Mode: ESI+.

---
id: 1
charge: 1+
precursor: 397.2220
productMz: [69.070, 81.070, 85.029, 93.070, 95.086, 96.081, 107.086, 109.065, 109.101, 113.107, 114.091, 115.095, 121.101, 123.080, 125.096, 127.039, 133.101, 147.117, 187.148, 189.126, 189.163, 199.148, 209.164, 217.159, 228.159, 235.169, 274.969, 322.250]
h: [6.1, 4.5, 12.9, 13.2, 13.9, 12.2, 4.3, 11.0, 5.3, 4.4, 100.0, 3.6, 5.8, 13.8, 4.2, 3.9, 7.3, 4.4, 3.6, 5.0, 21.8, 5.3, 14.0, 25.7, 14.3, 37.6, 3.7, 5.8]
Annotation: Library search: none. No confident formula. By mass alone: 123.080 C8H11O+, 114.091 C6H12NO+, 109.101 C8H13+, 109.065 C7H9O+, 96.081 C6H10N+, 95.086 C7H11+, 93.070 C7H9+, 85.029 C4H5O2+, 69.070 C5H9+. Eluted at 2.9 min.

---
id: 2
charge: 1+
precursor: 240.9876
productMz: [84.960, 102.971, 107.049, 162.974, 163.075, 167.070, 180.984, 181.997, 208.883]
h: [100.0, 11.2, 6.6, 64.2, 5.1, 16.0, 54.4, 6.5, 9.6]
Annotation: Reads as inorganic or metal-containing ion. Eluted at 2.9 min.

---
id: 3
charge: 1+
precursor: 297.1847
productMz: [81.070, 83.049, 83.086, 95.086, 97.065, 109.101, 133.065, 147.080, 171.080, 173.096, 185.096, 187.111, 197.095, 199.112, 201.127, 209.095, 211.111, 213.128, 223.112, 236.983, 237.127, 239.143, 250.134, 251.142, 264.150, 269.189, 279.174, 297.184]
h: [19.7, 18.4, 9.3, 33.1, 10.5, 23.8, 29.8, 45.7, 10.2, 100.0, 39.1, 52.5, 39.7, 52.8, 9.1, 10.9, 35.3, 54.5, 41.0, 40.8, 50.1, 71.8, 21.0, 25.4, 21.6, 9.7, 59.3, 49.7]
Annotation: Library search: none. No confident formula. By mass alone: 109.101 C8H13+, 97.065 C6H9O+, 95.086 C7H11+, 83.086 C6H11+, 83.049 C5H7O+, 81.070 C6H9+. Eluted at 2.8 min.

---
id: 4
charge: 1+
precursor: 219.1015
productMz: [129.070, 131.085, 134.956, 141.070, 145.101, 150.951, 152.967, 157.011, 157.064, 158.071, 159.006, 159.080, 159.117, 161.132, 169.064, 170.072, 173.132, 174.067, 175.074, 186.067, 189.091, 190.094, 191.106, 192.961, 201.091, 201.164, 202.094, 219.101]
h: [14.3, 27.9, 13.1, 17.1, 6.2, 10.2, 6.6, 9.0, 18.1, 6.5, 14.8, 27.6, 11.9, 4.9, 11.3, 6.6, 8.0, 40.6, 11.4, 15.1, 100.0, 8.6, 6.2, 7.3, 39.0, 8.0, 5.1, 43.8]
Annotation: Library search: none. No confident formula. By mass alone: 159.117 C12H15+, 158.071 C9H8N3+, 141.070 C11H9+, 131.085 C10H11+, 129.070 C10H9+. Eluted at 2.9 min.

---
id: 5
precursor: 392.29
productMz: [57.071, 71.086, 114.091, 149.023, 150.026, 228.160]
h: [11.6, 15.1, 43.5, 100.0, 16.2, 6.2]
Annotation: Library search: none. No confident formula. By mass alone: 149.023 C8H5O3+, 114.091 C6H12NO+, 71.086 C5H11+. Eluted at 2.9 min.

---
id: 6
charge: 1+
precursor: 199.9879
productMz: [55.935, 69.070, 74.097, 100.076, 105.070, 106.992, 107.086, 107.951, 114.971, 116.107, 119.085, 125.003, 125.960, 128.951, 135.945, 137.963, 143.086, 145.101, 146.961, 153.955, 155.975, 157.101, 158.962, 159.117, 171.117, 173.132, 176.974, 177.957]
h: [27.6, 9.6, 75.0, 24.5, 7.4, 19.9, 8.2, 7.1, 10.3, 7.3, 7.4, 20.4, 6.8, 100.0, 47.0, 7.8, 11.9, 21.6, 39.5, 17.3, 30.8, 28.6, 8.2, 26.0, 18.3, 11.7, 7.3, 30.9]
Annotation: Reads as iron adduct ion (FeC5H8N2O3+). Eluted at 2.9 min.

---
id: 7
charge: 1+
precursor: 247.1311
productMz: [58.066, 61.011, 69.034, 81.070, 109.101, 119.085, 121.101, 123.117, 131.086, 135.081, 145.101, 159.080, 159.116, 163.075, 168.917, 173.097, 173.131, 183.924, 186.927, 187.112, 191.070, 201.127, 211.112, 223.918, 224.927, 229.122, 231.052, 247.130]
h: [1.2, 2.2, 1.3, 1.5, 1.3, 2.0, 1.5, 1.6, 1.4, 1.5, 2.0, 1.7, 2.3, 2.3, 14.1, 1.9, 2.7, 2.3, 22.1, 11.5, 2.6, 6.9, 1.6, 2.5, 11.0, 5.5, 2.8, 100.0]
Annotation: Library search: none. No confident formula. By mass alone: 135.081 C9H11O+, 123.117 C9H15+, 119.085 C9H11+, 109.101 C8H13+, 81.070 C6H9+, 69.034 C4H5O+, 58.066 C3H8N+. Eluted at 2.8 min.

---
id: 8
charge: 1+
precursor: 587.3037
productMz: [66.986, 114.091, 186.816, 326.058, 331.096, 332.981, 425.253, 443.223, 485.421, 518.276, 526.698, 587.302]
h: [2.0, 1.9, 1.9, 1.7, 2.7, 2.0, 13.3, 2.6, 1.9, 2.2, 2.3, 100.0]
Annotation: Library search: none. No confident formula. By mass alone: 114.091 C6H12NO+. Eluted at 2.8 min.

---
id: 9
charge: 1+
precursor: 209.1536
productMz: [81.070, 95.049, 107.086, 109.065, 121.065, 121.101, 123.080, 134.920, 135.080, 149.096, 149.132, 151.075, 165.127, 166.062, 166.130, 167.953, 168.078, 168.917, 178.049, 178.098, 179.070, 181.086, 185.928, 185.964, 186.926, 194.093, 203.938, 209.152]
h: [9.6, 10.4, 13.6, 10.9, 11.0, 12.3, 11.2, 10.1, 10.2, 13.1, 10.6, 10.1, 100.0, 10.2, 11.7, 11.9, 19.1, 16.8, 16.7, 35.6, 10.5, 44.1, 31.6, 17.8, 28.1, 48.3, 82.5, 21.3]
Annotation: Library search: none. No confident formula. By mass alone: 121.065 C8H9O+, 109.065 C7H9O+, 107.086 C8H11+, 95.049 C6H7O+, 81.070 C6H9+. Eluted at 2.8 min.

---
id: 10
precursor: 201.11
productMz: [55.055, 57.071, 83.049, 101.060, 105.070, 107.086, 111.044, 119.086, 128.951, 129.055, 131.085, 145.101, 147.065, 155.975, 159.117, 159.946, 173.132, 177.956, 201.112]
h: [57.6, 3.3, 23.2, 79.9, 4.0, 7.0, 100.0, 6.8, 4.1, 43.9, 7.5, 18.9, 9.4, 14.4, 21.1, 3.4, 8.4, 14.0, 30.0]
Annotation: The ion at 101.060 would be the monomer if this is a proton-bound dimer. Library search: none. No confident formula. By mass alone: 129.055 C6H9O3+. Eluted at 2.9 min.

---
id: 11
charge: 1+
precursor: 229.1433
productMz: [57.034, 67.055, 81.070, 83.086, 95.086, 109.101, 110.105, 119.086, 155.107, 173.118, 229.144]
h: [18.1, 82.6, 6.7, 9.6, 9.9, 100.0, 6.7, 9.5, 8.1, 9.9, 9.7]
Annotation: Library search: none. No confident formula. By mass alone: 173.118 C9H17O3+, 155.107 C9H15O2+, 109.101 C8H13+, 95.086 C7H11+, 83.086 C6H11+, 81.070 C6H9+, 67.055 C5H7+. Eluted at 2.8 min.

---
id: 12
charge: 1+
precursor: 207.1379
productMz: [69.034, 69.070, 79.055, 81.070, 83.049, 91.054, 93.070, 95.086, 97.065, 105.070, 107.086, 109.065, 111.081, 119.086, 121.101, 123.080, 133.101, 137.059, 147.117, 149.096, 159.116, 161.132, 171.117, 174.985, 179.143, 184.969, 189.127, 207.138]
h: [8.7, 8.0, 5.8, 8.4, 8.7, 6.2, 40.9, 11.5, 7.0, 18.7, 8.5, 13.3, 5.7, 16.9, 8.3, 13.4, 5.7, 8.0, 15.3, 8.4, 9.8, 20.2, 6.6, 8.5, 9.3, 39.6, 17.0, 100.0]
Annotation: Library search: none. No confident formula. By mass alone: 161.132 C12H17+, 147.117 C11H15+, 123.080 C8H11O+, 119.086 C9H11+, 111.081 C7H11O+, 109.065 C7H9O+, 107.086 C8H11+, 105.070 C8H9+, 97.065 C6H9O+, 95.086 C7H11+, 93.070 C7H9+, 91.054 C7H7+, 83.049 C5H7O+, 81.070 C6H9+, 79.055 C6H7+, 69.070 C5H9+, 69.034 C4H5O+. Eluted at 2.8 min.

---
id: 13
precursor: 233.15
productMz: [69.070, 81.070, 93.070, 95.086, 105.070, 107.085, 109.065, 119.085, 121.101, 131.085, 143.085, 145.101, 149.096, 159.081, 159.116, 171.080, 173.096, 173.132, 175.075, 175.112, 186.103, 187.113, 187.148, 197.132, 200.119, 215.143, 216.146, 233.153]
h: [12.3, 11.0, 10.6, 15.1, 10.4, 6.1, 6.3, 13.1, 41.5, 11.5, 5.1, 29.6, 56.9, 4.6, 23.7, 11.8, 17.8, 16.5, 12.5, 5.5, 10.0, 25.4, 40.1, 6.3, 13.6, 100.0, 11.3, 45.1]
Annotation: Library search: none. No confident formula. By mass alone: 109.065 C7H9O+, 107.085 C8H11+, 95.086 C7H11+, 93.070 C7H9+, 81.070 C6H9+, 69.070 C5H9+. Eluted at 2.7 min.

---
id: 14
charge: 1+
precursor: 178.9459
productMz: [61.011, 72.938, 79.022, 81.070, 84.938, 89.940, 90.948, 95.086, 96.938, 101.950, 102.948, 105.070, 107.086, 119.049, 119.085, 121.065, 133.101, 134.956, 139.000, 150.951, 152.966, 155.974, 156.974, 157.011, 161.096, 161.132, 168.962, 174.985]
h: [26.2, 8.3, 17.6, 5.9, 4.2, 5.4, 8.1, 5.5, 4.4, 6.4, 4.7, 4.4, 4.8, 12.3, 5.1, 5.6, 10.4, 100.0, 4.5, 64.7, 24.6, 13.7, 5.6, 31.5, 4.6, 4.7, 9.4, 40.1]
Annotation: Reads as inorganic or metal-containing ion. Eluted at 2.8 min.

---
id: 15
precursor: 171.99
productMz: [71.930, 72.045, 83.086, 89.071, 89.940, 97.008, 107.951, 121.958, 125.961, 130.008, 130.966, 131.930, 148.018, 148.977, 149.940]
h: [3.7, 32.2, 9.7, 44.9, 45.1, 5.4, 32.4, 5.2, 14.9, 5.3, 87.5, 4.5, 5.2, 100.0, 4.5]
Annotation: Reads as inorganic or metal-containing ion. Eluted at 2.9 min.

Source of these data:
Organism: Euphorbiaceae
MS platform: Q-Exactive Plus
Preparation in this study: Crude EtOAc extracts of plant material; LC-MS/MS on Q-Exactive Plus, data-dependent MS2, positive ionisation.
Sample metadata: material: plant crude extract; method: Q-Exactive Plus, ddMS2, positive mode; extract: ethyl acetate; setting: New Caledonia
Dataset: New Caledonian Euphorbiaceae part2
